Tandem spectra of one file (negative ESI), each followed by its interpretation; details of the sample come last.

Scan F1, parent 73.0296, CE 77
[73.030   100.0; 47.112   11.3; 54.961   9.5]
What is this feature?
Best ion formula, uncertain: C3H5O2-. This scan alone may not settle the call. Observed at 8.4 min.

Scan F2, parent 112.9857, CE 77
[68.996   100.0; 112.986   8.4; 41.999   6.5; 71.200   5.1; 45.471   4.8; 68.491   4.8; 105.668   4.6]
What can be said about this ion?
[M-H]- of C2HF3O2; best candidate, uncertain: Trifluoroacetic acid, O=C(O)C(F)(F)F. Likely class: Carboxylic acids and derivatives. Observed at 8.4 min.
Chance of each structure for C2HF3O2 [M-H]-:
- 52% Trifluoroacetic acid, O=C(O)C(F)(F)F
- 48% none of these
Peaks:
- 68.996: CF3- (CO2 lost)
- 112.986: C2F3O2- (precursor)

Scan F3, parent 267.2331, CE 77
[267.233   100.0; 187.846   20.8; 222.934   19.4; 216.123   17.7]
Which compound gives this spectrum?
Best ion formula, uncertain: C17H31O2-. Observed at 8.4 min.

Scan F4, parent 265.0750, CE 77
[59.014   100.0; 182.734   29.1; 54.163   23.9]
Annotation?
Best ion formula, uncertain: C10H17O6S-. This scan alone may not settle the call. Observed at 8.4 min.
Peaks:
- 59.014: C2H3O2-

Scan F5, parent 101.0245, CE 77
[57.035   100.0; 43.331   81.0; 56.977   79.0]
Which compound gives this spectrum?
Ion C4H5O3-, likely [M-H]- of C4H6O3; structure open. Observed at 8.4 min.

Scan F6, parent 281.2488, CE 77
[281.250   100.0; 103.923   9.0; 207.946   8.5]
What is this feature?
The ion is C18H33O2-. This scan alone may not settle the call. Observed at 8.4 min.

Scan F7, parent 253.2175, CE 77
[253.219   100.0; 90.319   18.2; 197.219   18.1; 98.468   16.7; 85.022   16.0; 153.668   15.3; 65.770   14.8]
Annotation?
The ion is C16H29O2-. This scan alone may not settle the call. Observed at 8.4 min.

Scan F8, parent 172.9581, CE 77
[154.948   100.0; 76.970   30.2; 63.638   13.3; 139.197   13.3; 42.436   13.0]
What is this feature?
Likely inorganic or metal-containing ion. This scan alone may not settle the call. Observed at 8.4 min.

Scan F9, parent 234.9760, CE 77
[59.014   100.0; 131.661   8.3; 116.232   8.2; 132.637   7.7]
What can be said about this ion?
Likely inorganic or metal-containing ion. This scan alone may not settle the call. Observed at 8.4 min.

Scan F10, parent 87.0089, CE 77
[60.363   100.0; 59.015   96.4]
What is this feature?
Best ion formula, uncertain: C3H3O3-. This scan alone may not settle the call. Much of the strong signal is not assigned to this ion. Observed at 8.4 min.

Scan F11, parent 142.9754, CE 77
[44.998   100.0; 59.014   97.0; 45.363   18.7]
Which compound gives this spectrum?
Probably not a sample metabolite as such: salt cluster ion, C3H4O4K-. Observed at 8.4 min.

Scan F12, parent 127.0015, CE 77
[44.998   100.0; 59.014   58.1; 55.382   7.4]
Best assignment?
Probably not a sample metabolite as such: salt cluster ion, C3H4O4Na-. Observed at 8.4 min.

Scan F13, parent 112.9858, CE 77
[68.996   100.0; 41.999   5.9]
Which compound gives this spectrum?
[M-H]- of C2HF3O2; best candidate, uncertain: Trifluoroacetic acid, O=C(O)C(F)(F)F. Likely class: Carboxylic acids and derivatives. Observed at 8.4 min.
Chance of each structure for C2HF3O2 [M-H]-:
- 52% Trifluoroacetic acid, O=C(O)C(F)(F)F
- 48% none of these
Peaks:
- 68.996: CF3- (CO2 lost)

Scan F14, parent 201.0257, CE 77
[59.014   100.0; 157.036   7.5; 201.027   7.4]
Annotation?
Tentative formulas, best first: C5H13O4S2-, score 0.23. Observed at 8.4 min.

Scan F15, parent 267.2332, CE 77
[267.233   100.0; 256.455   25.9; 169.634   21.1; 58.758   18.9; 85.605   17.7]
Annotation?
Best ion formula, uncertain: C17H31O2-. This scan alone may not settle the call. Observed at 8.5 min.

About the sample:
Organism: Escherichia coli
Acquired on: Thermo Orbitrap Exploris 240
Preparation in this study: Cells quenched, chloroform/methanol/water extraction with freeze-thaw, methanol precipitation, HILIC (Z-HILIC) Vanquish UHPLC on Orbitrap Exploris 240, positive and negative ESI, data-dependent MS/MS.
This injection: time: 4 h; material: bacterial cell pellet; strain: clinical isolate; treatment: untreated growth control
Data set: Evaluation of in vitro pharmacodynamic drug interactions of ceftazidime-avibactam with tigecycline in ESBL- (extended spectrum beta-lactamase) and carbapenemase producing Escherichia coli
